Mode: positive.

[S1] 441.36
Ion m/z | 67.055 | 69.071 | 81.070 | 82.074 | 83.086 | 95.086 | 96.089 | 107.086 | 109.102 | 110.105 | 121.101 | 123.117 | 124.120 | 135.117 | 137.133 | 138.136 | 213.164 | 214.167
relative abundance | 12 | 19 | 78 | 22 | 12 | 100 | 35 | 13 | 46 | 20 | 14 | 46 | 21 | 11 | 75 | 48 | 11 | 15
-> By mass alone: 137.133 C10H17+, 135.117 C10H15+, 123.117 C9H15+, 121.101 C9H13+, 109.102 C8H13+, 107.086 C8H11+, 95.086 C7H11+, 83.086 C6H11+, 81.070 C6H9+, 69.071 C5H9+. It comes off at 6.9 min.

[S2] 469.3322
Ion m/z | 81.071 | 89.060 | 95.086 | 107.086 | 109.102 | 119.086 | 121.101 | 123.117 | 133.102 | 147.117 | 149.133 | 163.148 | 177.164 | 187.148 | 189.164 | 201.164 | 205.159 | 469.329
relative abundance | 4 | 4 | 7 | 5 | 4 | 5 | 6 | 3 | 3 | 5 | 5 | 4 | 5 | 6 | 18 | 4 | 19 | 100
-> By mass alone: 163.148 C12H19+, 149.133 C11H17+, 147.117 C11H15+, 133.102 C10H13+, 123.117 C9H15+, 121.101 C9H13+, 119.086 C9H11+, 109.102 C8H13+, 107.086 C8H11+, 95.086 C7H11+, 89.060 C4H9O2+, 81.071 C6H9+. Commonly read as 89.060 (polyethylene glycol unit), though other structures fit. It comes off at 6.9 min.

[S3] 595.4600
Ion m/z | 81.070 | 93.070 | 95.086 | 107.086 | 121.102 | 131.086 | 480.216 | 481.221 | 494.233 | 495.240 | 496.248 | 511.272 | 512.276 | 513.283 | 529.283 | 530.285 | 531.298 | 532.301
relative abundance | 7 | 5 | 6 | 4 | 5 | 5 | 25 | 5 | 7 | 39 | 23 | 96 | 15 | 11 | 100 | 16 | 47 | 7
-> By mass alone: 95.086 C7H11+, 93.070 C7H9+, 81.070 C6H9+. It comes off at 6.9 min.

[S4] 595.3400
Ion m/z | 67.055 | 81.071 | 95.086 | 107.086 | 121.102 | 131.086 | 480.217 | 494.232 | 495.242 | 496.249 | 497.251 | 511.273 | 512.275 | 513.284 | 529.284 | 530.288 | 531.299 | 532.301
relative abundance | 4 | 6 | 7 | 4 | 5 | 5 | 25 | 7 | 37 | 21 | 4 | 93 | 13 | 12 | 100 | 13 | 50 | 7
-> By mass alone: 131.086 C10H11+, 95.086 C7H11+. It comes off at 6.9 min.

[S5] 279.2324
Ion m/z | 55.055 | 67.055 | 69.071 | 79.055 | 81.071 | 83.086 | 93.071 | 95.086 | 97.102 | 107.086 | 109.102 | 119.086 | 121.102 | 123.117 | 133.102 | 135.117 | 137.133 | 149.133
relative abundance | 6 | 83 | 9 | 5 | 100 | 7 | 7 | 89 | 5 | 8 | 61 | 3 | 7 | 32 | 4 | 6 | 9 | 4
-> By mass alone: 137.133 C10H17+, 135.117 C10H15+, 123.117 C9H15+, 121.102 C9H13+, 109.102 C8H13+, 107.086 C8H11+, 95.086 C7H11+, 93.071 C7H9+, 83.086 C6H11+, 81.071 C6H9+. It comes off at 6.9 min.

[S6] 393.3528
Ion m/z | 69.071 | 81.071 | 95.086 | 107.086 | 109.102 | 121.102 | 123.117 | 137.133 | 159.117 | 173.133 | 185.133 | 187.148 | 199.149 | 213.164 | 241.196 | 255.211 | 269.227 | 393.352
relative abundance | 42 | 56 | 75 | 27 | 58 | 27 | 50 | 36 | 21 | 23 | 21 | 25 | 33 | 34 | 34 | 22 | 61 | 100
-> By mass alone: 173.133 C13H17+, 159.117 C12H15+, 137.133 C10H17+, 123.117 C9H15+, 121.102 C9H13+, 109.102 C8H13+, 107.086 C8H11+, 95.086 C7H11+, 81.071 C6H9+. It comes off at 6.9 min.

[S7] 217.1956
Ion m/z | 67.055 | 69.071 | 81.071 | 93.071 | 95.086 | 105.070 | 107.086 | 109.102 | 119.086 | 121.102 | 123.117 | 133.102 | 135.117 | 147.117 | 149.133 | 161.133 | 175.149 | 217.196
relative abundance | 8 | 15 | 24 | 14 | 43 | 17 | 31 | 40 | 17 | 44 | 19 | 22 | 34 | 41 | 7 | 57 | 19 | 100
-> Possibly a dimer of the ion at 109.102. By mass alone: 161.133 C12H17+, 149.133 C11H17+, 147.117 C11H15+, 135.117 C10H15+, 133.102 C10H13+, 123.117 C9H15+, 121.102 C9H13+, 119.086 C9H11+, 109.102 C8H13+, 107.086 C8H11+, 105.070 C8H9+, 95.086 C7H11+, 93.071 C7H9+, 81.071 C6H9+. It comes off at 6.9 min.

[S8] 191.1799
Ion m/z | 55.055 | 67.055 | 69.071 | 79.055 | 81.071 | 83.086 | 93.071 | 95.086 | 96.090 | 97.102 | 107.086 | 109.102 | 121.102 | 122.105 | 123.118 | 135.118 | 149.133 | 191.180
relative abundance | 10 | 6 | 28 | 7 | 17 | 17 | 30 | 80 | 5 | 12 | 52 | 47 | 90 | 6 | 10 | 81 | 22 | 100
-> By mass alone: 149.133 C11H17+, 135.118 C10H15+, 121.102 C9H13+. It comes off at 6.9 min.

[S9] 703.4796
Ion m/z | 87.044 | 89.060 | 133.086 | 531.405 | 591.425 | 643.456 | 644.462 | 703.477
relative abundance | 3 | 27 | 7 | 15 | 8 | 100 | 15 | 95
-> By mass alone: 133.086 C6H13O3+, 89.060 C4H9O2+. Commonly read as 89.060 (polyethylene glycol unit), though other structures fit. It comes off at 7.0 min.

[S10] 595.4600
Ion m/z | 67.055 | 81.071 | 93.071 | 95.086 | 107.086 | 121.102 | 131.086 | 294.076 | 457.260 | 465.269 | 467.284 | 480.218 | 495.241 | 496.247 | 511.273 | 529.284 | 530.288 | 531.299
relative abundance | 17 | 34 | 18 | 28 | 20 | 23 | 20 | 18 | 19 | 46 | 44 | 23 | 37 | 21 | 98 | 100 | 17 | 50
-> By mass alone: 131.086 C10H11+, 121.102 C9H13+, 107.086 C8H11+, 95.086 C7H11+, 93.071 C7H9+. It comes off at 7.0 min.

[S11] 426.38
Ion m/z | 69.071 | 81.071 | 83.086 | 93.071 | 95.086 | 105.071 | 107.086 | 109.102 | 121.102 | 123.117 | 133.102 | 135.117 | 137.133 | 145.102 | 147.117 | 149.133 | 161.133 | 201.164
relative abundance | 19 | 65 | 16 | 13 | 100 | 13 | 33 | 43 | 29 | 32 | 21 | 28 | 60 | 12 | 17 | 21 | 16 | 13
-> By mass alone: 161.133 C12H17+, 149.133 C11H17+, 147.117 C11H15+, 145.102 C11H13+, 137.133 C10H17+, 135.117 C10H15+, 133.102 C10H13+, 123.117 C9H15+, 121.102 C9H13+, 109.102 C8H13+, 107.086 C8H11+, 105.071 C8H9+, 95.086 C7H11+, 93.071 C7H9+, 83.086 C6H11+. It comes off at 7.0 min.

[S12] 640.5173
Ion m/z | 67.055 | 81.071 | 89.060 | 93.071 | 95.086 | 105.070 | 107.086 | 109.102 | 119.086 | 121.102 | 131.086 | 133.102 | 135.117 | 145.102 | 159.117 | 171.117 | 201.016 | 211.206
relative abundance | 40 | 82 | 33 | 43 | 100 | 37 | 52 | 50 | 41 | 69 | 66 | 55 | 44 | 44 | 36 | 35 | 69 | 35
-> By mass alone: 171.117 C13H15+, 159.117 C12H15+, 145.102 C11H13+, 135.117 C10H15+, 133.102 C10H13+, 131.086 C10H11+, 121.102 C9H13+, 119.086 C9H11+, 109.102 C8H13+, 107.086 C8H11+, 105.070 C8H9+, 95.086 C7H11+, 89.060 C4H9O2+. Commonly read as 89.060 (polyethylene glycol unit), though other structures fit. It comes off at 7.0 min.

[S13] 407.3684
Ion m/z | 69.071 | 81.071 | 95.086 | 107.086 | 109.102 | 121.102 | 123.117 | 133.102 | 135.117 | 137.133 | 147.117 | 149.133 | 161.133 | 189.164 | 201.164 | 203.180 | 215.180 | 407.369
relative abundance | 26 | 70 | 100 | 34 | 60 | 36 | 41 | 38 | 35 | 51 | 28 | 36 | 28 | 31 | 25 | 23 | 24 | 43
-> By mass alone: 161.133 C12H17+, 149.133 C11H17+, 147.117 C11H15+, 137.133 C10H17+, 135.117 C10H15+, 133.102 C10H13+, 123.117 C9H15+, 121.102 C9H13+, 109.102 C8H13+, 107.086 C8H11+. It comes off at 7.0 min.

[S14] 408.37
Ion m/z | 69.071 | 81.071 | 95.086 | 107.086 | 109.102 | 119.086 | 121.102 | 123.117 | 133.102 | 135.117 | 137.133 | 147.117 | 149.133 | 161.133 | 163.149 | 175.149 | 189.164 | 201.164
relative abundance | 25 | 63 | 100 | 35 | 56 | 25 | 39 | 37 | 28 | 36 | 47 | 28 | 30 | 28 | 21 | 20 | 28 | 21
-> Tentative composition C30H47+. What was isolated is the M+1 isotope of that ion. (p = 0.88). It comes off at 7.0 min.

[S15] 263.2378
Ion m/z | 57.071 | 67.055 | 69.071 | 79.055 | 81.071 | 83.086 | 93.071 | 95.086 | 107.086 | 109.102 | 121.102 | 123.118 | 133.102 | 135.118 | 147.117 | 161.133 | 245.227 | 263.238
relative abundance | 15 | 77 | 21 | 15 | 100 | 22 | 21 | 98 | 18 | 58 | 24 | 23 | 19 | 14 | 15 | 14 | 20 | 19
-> By mass alone: 161.133 C12H17+, 147.117 C11H15+, 135.118 C10H15+, 133.102 C10H13+, 123.118 C9H15+, 121.102 C9H13+, 109.102 C8H13+, 107.086 C8H11+, 95.086 C7H11+, 93.071 C7H9+. It comes off at 7.0 min.

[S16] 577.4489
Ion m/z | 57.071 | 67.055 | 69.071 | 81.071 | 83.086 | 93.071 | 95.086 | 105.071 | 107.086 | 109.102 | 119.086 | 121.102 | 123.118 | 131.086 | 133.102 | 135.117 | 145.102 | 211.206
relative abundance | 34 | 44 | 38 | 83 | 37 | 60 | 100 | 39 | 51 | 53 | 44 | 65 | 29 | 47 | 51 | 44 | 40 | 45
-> By mass alone: 145.102 C11H13+, 135.117 C10H15+, 133.102 C10H13+, 131.086 C10H11+, 123.118 C9H15+, 121.102 C9H13+, 119.086 C9H11+, 109.102 C8H13+, 107.086 C8H11+, 105.071 C8H9+, 95.086 C7H11+, 93.071 C7H9+. It comes off at 7.0 min.

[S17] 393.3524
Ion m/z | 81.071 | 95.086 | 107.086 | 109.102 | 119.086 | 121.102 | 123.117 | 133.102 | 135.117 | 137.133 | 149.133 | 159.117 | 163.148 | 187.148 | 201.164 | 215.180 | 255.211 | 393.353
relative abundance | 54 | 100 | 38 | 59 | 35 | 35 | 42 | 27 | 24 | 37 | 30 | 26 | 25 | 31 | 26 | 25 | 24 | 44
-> By mass alone: 163.148 C12H19+, 159.117 C12H15+, 149.133 C11H17+, 137.133 C10H17+, 135.117 C10H15+, 133.102 C10H13+, 123.117 C9H15+, 121.102 C9H13+, 119.086 C9H11+, 109.102 C8H13+, 107.086 C8H11+, 95.086 C7H11+, 81.071 C6H9+. It comes off at 7.0 min.

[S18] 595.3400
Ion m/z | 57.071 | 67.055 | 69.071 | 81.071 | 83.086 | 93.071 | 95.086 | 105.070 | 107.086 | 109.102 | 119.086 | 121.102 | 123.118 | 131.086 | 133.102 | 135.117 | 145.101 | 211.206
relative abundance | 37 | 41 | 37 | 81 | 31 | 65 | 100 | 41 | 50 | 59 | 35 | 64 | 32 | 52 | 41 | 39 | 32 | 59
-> By mass alone: 145.101 C11H13+, 135.117 C10H15+, 133.102 C10H13+, 131.086 C10H11+, 123.118 C9H15+, 121.102 C9H13+, 119.086 C9H11+, 109.102 C8H13+, 107.086 C8H11+, 105.070 C8H9+, 95.086 C7H11+, 93.071 C7H9+, 81.071 C6H9+, 69.071 C5H9+. It comes off at 7.0 min.

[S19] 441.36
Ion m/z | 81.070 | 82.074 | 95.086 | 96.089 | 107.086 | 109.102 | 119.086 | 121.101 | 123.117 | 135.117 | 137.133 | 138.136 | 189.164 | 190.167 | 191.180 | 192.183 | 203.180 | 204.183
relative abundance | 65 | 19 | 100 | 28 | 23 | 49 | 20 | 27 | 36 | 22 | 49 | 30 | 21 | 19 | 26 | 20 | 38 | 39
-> By mass alone: 137.133 C10H17+, 135.117 C10H15+, 123.117 C9H15+, 121.101 C9H13+, 119.086 C9H11+, 109.102 C8H13+, 107.086 C8H11+, 95.086 C7H11+, 81.070 C6H9+. It comes off at 7.0 min.

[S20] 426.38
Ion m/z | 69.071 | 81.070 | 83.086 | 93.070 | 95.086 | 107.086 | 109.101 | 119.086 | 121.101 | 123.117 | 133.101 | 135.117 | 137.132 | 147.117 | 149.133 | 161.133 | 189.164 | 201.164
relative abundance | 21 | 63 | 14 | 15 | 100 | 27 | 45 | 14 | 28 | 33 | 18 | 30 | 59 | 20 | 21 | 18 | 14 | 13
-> By mass alone: 161.133 C12H17+, 149.133 C11H17+, 147.117 C11H15+, 137.132 C10H17+, 135.117 C10H15+, 133.101 C10H13+, 123.117 C9H15+, 121.101 C9H13+, 119.086 C9H11+, 109.101 C8H13+, 107.086 C8H11+, 95.086 C7H11+, 93.070 C7H9+, 83.086 C6H11+, 81.070 C6H9+, 69.071 C5H9+. It comes off at 7.0 min.

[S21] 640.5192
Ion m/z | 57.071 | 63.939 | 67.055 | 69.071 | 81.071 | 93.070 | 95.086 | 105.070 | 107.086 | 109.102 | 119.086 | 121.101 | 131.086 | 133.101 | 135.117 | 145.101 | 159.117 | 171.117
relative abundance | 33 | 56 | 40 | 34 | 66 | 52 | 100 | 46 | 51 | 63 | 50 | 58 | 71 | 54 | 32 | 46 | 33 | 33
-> By mass alone: 171.117 C13H15+, 159.117 C12H15+, 145.101 C11H13+, 135.117 C10H15+, 133.101 C10H13+, 131.086 C10H11+, 121.101 C9H13+, 119.086 C9H11+, 109.102 C8H13+, 107.086 C8H11+, 105.070 C8H9+, 95.086 C7H11+, 93.070 C7H9+, 81.071 C6H9+, 69.071 C5H9+, 67.055 C5H7+. It comes off at 7.1 min.

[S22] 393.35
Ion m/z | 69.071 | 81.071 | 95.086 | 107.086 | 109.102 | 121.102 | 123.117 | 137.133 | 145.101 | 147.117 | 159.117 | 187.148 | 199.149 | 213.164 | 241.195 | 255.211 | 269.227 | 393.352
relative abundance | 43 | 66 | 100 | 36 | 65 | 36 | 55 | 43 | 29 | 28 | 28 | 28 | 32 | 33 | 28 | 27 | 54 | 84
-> By mass alone: 159.117 C12H15+, 147.117 C11H15+, 145.101 C11H13+, 137.133 C10H17+, 123.117 C9H15+, 121.102 C9H13+, 109.102 C8H13+, 107.086 C8H11+, 95.086 C7H11+, 81.071 C6H9+, 69.071 C5H9+. It comes off at 7.1 min.

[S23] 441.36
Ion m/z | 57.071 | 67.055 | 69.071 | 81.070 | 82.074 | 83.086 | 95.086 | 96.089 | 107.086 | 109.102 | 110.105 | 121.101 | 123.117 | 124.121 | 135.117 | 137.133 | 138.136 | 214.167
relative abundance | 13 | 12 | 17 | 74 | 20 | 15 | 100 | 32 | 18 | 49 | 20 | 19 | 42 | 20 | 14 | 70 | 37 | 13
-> By mass alone: 137.133 C10H17+, 135.117 C10H15+, 123.117 C9H15+, 121.101 C9H13+, 109.102 C8H13+, 107.086 C8H11+, 95.086 C7H11+, 83.086 C6H11+, 81.070 C6H9+, 69.071 C5H9+, 67.055 C5H7+. It comes off at 7.1 min.

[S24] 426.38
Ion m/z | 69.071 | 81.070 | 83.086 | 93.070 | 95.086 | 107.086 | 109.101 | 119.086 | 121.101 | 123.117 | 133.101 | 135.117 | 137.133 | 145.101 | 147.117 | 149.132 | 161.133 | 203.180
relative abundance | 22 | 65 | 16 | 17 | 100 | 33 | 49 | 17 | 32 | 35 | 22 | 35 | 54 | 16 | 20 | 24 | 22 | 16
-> By mass alone: 161.133 C12H17+, 149.132 C11H17+, 147.117 C11H15+, 145.101 C11H13+, 137.133 C10H17+, 135.117 C10H15+, 133.101 C10H13+, 123.117 C9H15+, 121.101 C9H13+, 119.086 C9H11+, 109.101 C8H13+, 107.086 C8H11+, 95.086 C7H11+, 93.070 C7H9+, 83.086 C6H11+, 81.070 C6H9+, 69.071 C5H9+. It comes off at 7.1 min.

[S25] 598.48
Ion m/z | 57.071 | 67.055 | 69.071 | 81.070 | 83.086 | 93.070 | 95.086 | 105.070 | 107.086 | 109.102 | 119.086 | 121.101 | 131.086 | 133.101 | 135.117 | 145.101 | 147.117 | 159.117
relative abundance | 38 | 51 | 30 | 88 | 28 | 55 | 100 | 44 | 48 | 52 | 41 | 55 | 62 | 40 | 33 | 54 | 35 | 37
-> By mass alone: 159.117 C12H15+, 147.117 C11H15+, 145.101 C11H13+, 135.117 C10H15+, 133.101 C10H13+, 131.086 C10H11+, 121.101 C9H13+, 119.086 C9H11+, 109.102 C8H13+, 107.086 C8H11+, 105.070 C8H9+, 95.086 C7H11+, 93.070 C7H9+, 83.086 C6H11+, 81.070 C6H9+, 69.071 C5H9+, 67.055 C5H7+. It comes off at 7.1 min.

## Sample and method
Source: Euphorbiaceae
Instrument: Q-Exactive Plus
Preparation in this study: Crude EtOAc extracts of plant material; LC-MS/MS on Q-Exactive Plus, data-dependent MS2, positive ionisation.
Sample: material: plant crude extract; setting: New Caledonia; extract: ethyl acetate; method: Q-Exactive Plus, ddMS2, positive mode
Study: New Caledonian Euphorbiaceae part2
